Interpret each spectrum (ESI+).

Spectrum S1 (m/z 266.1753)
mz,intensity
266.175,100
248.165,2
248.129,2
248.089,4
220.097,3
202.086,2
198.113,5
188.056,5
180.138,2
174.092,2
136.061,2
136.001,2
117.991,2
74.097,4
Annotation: Ion formula probably C15H24NO3+. Retention time: 1.4 min.

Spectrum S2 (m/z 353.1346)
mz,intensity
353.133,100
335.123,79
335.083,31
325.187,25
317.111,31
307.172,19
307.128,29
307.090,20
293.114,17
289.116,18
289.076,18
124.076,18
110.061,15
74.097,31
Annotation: Losses from the precursor: CH2O2 to 307.128, C2H4O2 to 293.114. Low-mass fragments fit 124.076 C7H10NO+, 110.061 C6H8NO+, 74.097 C4H12N+. Formula: undetermined. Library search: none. Retention time: 1.5 min.

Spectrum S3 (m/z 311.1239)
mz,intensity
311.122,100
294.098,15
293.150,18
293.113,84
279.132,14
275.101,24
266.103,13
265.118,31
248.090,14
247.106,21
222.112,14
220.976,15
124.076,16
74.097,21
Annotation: Losses from the precursor: NH3 to 294.098, H2O to 293.113, CH3NO to 266.103, CH2O2 to 265.118. Low-mass fragments fit 124.076 C7H10NO+, 74.097 C4H12N+. Formula: undetermined. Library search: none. Retention time: 1.5 min.

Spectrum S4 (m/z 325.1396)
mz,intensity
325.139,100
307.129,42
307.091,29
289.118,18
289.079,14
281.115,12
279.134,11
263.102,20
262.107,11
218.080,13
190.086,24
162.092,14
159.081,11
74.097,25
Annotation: C15H21N2O6+; most likely C15H20N2O6 as [M+H]+. No structure assigned. Confidence 0.77. Retention time: 1.5 min.
Annotated peaks: 74.097 = C4H12N+; 159.081 = C11H11O+; 162.092 = C10H12NO+; 190.086 = C11H12NO2+; 262.107 = C14H16NO4+ (loss of CH5NO2); 279.134 = C14H19N2O4+ (loss of CH2O2); 281.115 = C13H17N2O5+ (loss of C2H4O); 307.129 = C15H19N2O5+ (loss of H2O); 325.139 = C15H21N2O6+ precursor

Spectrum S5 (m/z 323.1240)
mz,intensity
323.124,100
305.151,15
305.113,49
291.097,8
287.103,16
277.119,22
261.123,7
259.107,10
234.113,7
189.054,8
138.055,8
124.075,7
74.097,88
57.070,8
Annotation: Ion formula probably C15H19N2O6+. Confidence 0.55. Retention time: 1.5 min.
Annotated peaks: 57.070 = C4H9+; 74.097 = C4H12N+; 124.075 = C7H10NO+; 138.055 = C7H8NO2+; 189.054 = C11H9O3+; 234.113 = C13H16NO3+ (loss of C2H3NO3); 259.107 = C11H17NO6+•; 261.123 = C14H17N2O3+ (loss of CH2O3); 277.119 = C14H17N2O4+ (loss of CH2O2); 287.103 = C15H15N2O4+ (loss of 2 H2O); 291.097 = C14H15N2O5+ (loss of CH4O); 305.113 = C15H17N2O5+ (loss of H2O); 323.124 = C15H19N2O6+ precursor

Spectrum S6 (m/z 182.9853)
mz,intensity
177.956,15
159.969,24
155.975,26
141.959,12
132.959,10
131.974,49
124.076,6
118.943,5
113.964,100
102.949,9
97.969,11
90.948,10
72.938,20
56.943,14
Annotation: Likely inorganic or metal-containing ion. Confidence 0.80. Retention time: 1.5 min.

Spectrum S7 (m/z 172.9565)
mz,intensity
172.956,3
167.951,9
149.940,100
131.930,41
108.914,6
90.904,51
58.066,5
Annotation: Likely inorganic or metal-containing ion. Confidence 0.80. Retention time: 1.5 min.

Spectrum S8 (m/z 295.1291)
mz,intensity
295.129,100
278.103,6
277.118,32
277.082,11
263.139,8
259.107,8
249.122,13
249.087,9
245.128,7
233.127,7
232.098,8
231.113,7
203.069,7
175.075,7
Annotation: C14H19N2O5+; most likely C14H18N2O5 as [M+H]+. No structure assigned. Confidence 0.84. Retention time: 1.5 min.
Annotated peaks: 175.075 = C11H11O2+; 231.113 = C13H15N2O2+ (loss of CH2O2 + H2O); 232.098 = C13H14NO3+ (loss of CH5NO2); 249.087 = C12H13N2O4+ (loss of C2H6O); 259.107 = C14H15N2O3+ (loss of 2 H2O); 277.118 = C14H17N2O4+ (loss of H2O); 278.103 = C14H16NO5+ (loss of NH3); 295.129 = C14H19N2O5+ precursor

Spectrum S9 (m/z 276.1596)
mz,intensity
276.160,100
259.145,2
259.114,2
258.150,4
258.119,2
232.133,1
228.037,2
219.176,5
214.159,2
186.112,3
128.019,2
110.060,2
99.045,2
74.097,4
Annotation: Ion formula probably C16H22NO3+. Confidence 0.71. Retention time: 1.5 min.
Annotated peaks: 74.097 = C4H12N+; 99.045 = C5H7O2+; 110.060 = C6H8NO+; 186.112 = C9H16NO3+ (loss of C7H6); 214.159 = C15H20N+ (loss of CH2O3); 232.133 = C14H18NO2+ (loss of C2H4O); 258.150 = C16H20NO2+ (loss of H2O); 276.160 = C16H22NO3+ precursor

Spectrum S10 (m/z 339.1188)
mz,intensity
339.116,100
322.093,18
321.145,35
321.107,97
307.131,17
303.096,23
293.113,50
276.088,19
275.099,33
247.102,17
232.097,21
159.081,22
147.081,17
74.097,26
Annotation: C15H19N2O7+; most likely C15H18N2O7 as [M+H]+. No structure assigned. Confidence 0.82. Retention time: 1.5 min.
Annotated peaks: 74.097 = C4H12N+; 147.081 = C10H11O+; 159.081 = C11H11O+; 232.097 = C13H14NO3+; 276.088 = C14H14NO5+ (loss of CH5NO2); 293.113 = C14H17N2O5+ (loss of CH2O2); 322.093 = C15H16NO7+ (loss of NH3); 339.116 = C15H19N2O7+ precursor

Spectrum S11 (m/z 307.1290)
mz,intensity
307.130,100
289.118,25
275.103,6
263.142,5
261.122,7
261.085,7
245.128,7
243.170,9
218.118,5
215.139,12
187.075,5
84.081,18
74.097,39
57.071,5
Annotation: Composition C15H19N2O5+; not identified further. This scan alone may not settle the call. Confidence 0.95. Retention time: 1.5 min.
Annotated peaks: 57.071 = C4H9+; 74.097 = C4H12N+; 84.081 = C5H10N+; 187.075 = C12H11O2+; 218.118 = C13H16NO2+ (loss of C2H3NO3); 245.128 = C14H17N2O2+ (loss of CH2O3); 275.103 = C14H15N2O4+ (loss of CH4O); 307.130 = C15H19N2O5+ precursor

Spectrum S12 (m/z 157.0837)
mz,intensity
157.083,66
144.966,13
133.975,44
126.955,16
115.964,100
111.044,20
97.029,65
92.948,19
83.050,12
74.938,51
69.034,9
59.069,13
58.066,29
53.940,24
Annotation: Low-mass fragments fit 111.044 C6H7O2+, 97.029 C5H5O2+, 83.050 C5H7O+. Formula: undetermined. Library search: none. Retention time: 1.5 min.

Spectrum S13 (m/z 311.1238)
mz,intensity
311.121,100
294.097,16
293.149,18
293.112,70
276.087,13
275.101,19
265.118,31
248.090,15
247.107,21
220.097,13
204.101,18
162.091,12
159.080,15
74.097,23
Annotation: Losses from the precursor: NH3 to 294.097, H2O + NH3 to 276.087, CH2O2 to 265.118. Low-mass fragments fit 159.080 C11H11O+, 74.097 C4H12N+. Formula: undetermined. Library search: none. Retention time: 1.6 min.

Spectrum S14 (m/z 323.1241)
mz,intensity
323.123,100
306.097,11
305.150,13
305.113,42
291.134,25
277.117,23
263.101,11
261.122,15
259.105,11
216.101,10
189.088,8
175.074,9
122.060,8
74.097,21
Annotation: Ion formula probably C15H19N2O6+. Retention time: 1.6 min.

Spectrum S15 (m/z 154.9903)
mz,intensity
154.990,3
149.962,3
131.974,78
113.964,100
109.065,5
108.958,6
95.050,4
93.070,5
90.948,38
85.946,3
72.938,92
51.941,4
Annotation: Likely inorganic or metal-containing ion. Confidence 0.80. Retention time: 1.6 min.

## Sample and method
Source given for the study: environmental samples
Mass spectrometer: Q Exactive
Method: LC-MS/MS positive mode, Q Exactive
Setting: shipboard incubation experiment
Material: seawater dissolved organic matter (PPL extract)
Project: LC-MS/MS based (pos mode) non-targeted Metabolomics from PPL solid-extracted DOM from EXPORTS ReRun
